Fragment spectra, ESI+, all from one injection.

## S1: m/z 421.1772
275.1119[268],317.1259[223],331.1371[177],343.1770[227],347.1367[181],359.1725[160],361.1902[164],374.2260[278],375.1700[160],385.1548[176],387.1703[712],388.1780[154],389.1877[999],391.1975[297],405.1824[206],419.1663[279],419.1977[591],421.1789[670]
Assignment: Best ion formula, uncertain: C24H25N2O5+. This scan alone may not settle the call. Retention 46 s.

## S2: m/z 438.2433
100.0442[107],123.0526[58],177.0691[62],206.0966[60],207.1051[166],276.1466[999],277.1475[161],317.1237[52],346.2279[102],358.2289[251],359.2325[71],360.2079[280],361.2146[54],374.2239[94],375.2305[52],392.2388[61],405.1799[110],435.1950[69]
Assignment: Formula candidates: C22H36N3O4S+ (score 0.33, explains 76%). Retention 53 s.

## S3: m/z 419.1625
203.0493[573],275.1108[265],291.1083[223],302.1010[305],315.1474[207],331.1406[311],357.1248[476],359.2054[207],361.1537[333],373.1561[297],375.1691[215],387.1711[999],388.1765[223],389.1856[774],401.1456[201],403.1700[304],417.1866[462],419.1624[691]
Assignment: Neutral losses: CH2O2 to 373.1561. Retention 55 s.

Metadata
Species: Sarcophyton glaucum
Acquired on: maXis
Preparation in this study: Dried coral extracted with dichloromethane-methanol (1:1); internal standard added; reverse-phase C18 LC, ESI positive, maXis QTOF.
Sample metadata: genotype: clade D; material: soft coral tissue, dried; extract: dichloromethane-methanol (1:1); latitude and longitude as deposited: 7.27 N, 134.53 E; method: C18 reverse phase, ESI positive, maXis
Project: Sarcophyton coral samples from Palau
Tags: coral
